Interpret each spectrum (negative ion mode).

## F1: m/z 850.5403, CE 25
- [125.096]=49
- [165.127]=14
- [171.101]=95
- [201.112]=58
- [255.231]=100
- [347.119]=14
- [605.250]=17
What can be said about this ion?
Not annotated. tR 441 s.

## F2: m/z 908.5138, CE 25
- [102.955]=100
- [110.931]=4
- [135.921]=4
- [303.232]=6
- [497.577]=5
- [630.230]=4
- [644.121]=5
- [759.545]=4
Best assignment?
Best ion formula, uncertain: C47H81ClNNaO10P-. This ion alone may not settle the call. (p = 0.68). tR 494 s.

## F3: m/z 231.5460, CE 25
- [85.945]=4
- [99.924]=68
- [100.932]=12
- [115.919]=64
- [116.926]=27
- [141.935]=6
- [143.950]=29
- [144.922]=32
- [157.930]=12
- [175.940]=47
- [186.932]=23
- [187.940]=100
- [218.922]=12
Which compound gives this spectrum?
Likely inorganic or metal-containing ion. (p = 0.65) The spectrum may be mixed. tR 541 s.

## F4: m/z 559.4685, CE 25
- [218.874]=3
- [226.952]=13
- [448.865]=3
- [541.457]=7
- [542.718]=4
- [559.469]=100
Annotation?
Best ion formula, uncertain: C36H63O4-. A better scan would help confirm this. tR 558 s.

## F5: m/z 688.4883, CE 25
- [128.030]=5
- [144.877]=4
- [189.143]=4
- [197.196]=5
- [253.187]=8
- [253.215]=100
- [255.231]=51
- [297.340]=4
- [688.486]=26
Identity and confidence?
A weak lead: PE 32:1, C37H72NO8P, [M-H]-. (p = 0.68). tR 562 s.
Peak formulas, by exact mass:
  688.486 = C37H71NO8P- (precursor)
  255.231 = C16H31O2-
  253.215 = C16H29O2-

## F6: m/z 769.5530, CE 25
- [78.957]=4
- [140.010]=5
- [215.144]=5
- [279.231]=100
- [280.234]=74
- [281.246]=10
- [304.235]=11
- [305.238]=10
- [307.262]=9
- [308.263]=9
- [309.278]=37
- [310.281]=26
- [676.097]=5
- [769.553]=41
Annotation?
[M-H]- of PE 38:3, C43H80NO8P. What was isolated is the M+1 isotope of that ion. (p = 0.93). tR 647 s.

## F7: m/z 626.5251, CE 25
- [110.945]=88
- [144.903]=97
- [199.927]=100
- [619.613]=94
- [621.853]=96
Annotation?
Likely inorganic or metal-containing ion. (p = 0.65). tR 705 s.

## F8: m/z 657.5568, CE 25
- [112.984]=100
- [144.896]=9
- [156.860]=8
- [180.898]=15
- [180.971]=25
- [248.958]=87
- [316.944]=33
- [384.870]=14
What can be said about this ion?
Likely inorganic or metal-containing ion. (p = 0.65). tR 776 s.

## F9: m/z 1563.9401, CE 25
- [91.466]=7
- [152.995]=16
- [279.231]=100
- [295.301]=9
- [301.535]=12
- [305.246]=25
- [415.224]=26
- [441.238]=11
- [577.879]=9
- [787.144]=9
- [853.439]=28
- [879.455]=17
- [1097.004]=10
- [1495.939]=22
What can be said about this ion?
Best ion formula, uncertain: C86H142NaO19P2-. This ion alone may not settle the call. (p = 0.50). tR 932 s.
Peak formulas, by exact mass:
  415.224 = C28H31O3-
  305.246 = C20H33O2-
  279.231 = C18H31O2-

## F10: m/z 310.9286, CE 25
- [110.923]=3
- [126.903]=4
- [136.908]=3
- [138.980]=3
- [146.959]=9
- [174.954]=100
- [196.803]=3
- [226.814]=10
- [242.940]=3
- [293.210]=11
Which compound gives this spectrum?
Likely inorganic or metal-containing ion. (p = 0.80) The spectrum may be mixed. tR 998 s.

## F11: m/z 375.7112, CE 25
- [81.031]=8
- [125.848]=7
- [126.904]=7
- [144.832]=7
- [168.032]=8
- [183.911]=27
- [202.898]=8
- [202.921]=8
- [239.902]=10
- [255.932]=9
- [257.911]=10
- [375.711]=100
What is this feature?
Likely inorganic or metal-containing ion. (p = 0.65). tR 1034 s.

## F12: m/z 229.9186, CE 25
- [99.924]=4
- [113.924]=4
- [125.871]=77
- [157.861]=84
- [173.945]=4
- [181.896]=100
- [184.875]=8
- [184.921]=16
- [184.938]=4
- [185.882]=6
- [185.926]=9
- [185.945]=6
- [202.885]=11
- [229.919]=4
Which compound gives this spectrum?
Likely inorganic or metal-containing ion. (p = 0.80) The spectrum may be mixed. tR 1079 s.

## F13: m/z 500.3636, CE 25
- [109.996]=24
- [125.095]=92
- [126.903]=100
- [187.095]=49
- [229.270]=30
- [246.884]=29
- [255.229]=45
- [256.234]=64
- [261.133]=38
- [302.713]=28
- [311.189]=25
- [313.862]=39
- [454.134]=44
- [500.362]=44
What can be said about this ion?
Composition C28H51O7-; not identified further. What was isolated is the M+1 isotope of that ion. tR 1177 s.

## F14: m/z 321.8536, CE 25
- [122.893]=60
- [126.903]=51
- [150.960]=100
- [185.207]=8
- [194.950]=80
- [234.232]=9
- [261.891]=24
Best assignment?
Likely inorganic or metal-containing ion. (p = 0.65). tR 1180 s.

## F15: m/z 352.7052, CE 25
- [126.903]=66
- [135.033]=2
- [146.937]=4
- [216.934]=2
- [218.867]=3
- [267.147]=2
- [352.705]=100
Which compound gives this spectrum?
Likely inorganic or metal-containing ion. A better scan would help confirm this. (p = 0.78). tR 1217 s.

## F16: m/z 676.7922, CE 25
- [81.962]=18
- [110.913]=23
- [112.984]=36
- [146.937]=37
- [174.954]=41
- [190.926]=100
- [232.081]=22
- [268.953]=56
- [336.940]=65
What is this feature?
Likely inorganic or metal-containing ion. (p = 0.65). tR 1250 s.

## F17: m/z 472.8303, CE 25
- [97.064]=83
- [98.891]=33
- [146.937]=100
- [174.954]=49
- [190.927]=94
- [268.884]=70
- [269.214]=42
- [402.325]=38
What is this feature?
Likely inorganic or metal-containing ion. (p = 0.80). tR 1326 s.

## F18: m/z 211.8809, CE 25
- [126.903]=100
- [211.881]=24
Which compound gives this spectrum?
Likely inorganic or metal-containing ion. (p = 0.65). tR 1344 s.

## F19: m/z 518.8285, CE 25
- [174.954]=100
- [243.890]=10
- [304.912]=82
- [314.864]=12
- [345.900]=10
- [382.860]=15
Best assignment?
Likely inorganic or metal-containing ion. (p = 0.80). tR 1348 s.

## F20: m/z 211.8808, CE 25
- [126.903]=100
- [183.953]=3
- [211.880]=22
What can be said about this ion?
Likely inorganic or metal-containing ion. (p = 0.65). tR 1392 s.

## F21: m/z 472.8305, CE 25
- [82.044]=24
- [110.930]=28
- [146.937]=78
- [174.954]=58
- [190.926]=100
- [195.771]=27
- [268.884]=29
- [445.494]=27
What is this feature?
Likely inorganic or metal-containing ion. (p = 0.80). tR 1432 s.

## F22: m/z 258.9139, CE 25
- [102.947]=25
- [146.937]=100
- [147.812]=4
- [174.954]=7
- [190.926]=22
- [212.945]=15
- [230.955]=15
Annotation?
Likely inorganic or metal-containing ion. (p = 0.80). tR 1433 s.

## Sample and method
Source: Mus musculus
Mass spectrometer: Thermo Q Exactive Plus Orbitrap
Method: negative mode, reversed phase C18
Treatment: high-fat diet
Genotype: wild type
Time: 16 weeks
Material: liver
Run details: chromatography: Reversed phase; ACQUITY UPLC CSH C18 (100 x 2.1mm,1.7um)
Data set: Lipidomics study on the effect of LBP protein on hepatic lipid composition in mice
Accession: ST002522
